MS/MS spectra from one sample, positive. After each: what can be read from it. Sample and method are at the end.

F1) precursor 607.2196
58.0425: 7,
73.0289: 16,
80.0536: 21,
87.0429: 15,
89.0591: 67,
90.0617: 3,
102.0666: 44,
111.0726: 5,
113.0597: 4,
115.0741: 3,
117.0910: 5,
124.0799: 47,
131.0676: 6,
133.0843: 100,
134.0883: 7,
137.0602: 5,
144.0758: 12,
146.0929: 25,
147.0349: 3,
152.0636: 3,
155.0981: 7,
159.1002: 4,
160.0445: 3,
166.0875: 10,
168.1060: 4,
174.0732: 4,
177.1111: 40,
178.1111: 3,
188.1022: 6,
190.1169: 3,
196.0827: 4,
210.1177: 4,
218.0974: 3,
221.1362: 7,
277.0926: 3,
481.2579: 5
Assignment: Low-mass fragments fit 89.0591 C4H9O2+, 87.0429 C4H7O2+. Possible markers: 89.0591 (polyethylene glycol unit). RT 297 s.

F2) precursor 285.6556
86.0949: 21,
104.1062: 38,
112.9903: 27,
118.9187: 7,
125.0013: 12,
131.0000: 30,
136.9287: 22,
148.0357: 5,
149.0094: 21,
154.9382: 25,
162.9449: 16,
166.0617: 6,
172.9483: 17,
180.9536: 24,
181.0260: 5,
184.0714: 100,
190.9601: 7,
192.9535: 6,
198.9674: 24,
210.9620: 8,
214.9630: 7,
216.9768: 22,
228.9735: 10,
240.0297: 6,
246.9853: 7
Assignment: Not annotated. RT 370 s.

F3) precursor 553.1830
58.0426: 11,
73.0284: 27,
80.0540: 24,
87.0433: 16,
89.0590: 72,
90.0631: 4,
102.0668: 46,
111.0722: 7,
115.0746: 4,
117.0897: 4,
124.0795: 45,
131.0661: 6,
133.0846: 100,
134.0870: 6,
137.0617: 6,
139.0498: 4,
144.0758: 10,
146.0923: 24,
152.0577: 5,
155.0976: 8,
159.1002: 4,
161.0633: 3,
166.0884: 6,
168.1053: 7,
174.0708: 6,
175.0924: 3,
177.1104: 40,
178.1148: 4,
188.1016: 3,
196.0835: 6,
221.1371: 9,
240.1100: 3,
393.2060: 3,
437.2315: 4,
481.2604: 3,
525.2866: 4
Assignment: Low-mass fragments fit 89.0590 C4H9O2+, 87.0433 C4H7O2+, 73.0284 C3H5O2+. Possible markers: 89.0590 (polyethylene glycol unit). RT 292 s.

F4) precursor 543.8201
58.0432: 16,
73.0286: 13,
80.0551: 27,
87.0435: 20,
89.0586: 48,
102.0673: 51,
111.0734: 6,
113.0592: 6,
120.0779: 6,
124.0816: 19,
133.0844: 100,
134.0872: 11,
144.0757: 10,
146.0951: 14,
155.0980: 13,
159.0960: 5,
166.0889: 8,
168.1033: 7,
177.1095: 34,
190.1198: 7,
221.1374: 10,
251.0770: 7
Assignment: Low-mass fragments fit 113.0592 C6H9O2+, 89.0586 C4H9O2+, 87.0435 C4H7O2+, 73.0286 C3H5O2+. Possible markers: 89.0586 (polyethylene glycol unit). RT 269 s.

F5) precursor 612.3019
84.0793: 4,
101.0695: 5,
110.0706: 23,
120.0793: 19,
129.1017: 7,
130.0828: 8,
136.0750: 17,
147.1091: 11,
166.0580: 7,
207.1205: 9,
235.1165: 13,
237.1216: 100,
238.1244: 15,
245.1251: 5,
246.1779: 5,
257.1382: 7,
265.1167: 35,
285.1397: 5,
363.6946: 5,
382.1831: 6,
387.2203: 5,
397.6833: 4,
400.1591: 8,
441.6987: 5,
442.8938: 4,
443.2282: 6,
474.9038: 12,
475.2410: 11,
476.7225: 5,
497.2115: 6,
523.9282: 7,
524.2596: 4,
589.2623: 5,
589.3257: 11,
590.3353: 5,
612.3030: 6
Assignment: Low-mass fragments fit 136.0750 C8H10NO+, 129.1017 C6H13N2O+, 120.0793 C8H10N+, 101.0695 C4H9N2O+. Possible markers: 136.0750 (tyrosine immonium), 120.0793 (phenylalanine immonium). RT 198 s.

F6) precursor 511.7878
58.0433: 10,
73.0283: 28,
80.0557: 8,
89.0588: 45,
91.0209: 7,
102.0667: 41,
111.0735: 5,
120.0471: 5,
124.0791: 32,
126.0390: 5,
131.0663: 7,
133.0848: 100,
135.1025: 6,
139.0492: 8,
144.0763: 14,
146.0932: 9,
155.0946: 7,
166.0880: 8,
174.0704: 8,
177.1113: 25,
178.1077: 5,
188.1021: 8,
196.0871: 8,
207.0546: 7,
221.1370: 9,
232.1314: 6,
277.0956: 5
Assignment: Low-mass fragments fit 139.0492 C6H7N2O2+, 89.0588 C4H9O2+, 73.0283 C3H5O2+. Possible markers: 89.0588 (polyethylene glycol unit). RT 266 s.

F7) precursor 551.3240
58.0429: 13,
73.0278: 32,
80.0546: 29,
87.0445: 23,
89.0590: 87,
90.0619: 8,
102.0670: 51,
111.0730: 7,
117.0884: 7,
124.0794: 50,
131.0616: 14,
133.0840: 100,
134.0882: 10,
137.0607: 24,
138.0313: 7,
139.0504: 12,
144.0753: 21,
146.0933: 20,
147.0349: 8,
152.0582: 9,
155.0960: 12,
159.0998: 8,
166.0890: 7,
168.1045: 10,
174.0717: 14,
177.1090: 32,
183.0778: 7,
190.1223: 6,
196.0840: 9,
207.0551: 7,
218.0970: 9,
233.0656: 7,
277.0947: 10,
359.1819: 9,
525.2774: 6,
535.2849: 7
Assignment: Low-mass fragments fit 89.0590 C4H9O2+, 73.0278 C3H5O2+. Possible markers: 89.0590 (polyethylene glycol unit). RT 297 s.

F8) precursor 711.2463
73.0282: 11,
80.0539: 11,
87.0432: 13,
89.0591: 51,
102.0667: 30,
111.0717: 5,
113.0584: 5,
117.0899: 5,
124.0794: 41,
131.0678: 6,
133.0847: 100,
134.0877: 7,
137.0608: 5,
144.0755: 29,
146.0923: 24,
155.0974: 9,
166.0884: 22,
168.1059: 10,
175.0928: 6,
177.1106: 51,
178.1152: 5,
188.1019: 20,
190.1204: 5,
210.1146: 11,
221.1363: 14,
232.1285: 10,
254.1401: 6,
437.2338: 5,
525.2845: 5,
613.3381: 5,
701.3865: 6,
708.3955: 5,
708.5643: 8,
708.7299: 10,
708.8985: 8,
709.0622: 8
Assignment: Low-mass fragments fit 117.0899 C6H13O2+, 89.0591 C4H9O2+, 87.0432 C4H7O2+, 73.0282 C3H5O2+. Possible markers: 89.0591 (polyethylene glycol unit). RT 295 s.

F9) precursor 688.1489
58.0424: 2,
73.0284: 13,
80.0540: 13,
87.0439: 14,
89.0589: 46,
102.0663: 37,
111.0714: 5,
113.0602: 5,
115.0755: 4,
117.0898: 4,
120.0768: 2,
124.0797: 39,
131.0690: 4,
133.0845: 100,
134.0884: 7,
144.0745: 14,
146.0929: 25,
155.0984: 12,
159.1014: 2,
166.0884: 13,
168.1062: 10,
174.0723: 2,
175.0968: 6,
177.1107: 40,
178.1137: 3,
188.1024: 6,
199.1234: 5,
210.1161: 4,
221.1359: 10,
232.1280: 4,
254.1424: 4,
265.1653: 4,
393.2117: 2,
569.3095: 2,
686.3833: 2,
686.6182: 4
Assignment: Low-mass fragments fit 89.0589 C4H9O2+, 87.0439 C4H7O2+, 73.0284 C3H5O2+. Possible markers: 89.0589 (polyethylene glycol unit). RT 279 s.

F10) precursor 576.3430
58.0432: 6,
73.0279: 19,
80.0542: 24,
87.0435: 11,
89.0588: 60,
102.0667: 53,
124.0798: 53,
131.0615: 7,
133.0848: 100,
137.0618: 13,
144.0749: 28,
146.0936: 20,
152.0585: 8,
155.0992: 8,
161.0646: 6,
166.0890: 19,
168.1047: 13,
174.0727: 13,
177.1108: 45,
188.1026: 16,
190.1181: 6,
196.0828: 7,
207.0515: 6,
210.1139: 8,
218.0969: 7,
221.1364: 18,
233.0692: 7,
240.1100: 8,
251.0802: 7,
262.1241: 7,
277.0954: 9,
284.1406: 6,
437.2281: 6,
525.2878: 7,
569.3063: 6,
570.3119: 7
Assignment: Low-mass fragments fit 89.0588 C4H9O2+, 87.0435 C4H7O2+, 73.0279 C3H5O2+. Possible markers: 89.0588 (polyethylene glycol unit). RT 297 s.

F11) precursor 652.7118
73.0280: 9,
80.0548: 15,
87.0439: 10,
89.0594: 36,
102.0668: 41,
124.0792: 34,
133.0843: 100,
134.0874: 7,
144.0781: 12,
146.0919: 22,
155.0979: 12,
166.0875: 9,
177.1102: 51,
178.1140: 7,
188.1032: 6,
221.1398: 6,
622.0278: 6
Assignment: Low-mass fragments fit 89.0594 C4H9O2+, 87.0439 C4H7O2+, 73.0280 C3H5O2+. Possible markers: 89.0594 (polyethylene glycol unit). RT 264 s.

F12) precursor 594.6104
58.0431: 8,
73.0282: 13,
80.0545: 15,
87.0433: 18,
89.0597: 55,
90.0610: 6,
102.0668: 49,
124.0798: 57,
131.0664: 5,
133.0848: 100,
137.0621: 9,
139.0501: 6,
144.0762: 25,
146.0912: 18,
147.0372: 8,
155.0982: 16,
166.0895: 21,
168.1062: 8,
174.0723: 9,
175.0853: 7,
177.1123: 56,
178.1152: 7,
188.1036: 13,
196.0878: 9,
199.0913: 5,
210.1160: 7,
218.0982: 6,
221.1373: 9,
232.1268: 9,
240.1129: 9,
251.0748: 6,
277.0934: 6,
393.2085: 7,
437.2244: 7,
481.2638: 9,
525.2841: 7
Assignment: Low-mass fragments fit 89.0597 C4H9O2+, 87.0433 C4H7O2+, 73.0282 C3H5O2+. Possible markers: 89.0597 (polyethylene glycol unit). RT 298 s.

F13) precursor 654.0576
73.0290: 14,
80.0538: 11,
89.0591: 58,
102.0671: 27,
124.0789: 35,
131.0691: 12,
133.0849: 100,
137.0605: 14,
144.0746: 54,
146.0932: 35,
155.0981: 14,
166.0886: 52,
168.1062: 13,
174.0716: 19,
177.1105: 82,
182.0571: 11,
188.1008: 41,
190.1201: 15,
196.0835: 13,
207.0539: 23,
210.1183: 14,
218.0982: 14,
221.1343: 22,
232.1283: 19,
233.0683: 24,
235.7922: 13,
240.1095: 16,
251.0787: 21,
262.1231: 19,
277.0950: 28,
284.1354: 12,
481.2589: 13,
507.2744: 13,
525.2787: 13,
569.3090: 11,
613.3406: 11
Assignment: Low-mass fragments fit 131.0691 C6H11O3+, 89.0591 C4H9O2+. Possible markers: 89.0591 (polyethylene glycol unit). RT 296 s.

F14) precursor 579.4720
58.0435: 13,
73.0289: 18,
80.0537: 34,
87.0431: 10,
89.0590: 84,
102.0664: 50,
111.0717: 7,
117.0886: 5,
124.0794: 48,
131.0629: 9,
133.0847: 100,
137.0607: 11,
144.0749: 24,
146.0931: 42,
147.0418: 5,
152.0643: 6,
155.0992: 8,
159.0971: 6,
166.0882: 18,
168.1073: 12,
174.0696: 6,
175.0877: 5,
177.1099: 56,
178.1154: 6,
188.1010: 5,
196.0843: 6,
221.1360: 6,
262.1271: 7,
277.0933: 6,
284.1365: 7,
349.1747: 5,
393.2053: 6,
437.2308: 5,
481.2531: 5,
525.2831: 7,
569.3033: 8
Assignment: Low-mass fragments fit 89.0590 C4H9O2+, 87.0431 C4H7O2+. Possible markers: 89.0590 (polyethylene glycol unit). RT 298 s.

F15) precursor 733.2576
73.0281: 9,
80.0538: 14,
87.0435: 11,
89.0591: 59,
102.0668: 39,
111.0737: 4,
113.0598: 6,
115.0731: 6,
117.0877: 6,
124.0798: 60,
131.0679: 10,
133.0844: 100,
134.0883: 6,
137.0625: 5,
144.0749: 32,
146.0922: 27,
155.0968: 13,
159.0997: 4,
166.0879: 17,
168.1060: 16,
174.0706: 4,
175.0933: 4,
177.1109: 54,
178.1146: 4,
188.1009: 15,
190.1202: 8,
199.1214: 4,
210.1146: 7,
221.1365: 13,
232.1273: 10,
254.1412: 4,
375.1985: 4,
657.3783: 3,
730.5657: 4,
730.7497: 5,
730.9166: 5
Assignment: Low-mass fragments fit 89.0591 C4H9O2+, 87.0435 C4H7O2+, 73.0281 C3H5O2+. Possible markers: 89.0591 (polyethylene glycol unit). RT 297 s.

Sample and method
Species: Homo sapiens
Acquired on: impact
Sample: clinical group: inflammatory bowel disease; material: intestinal biopsy
MassIVE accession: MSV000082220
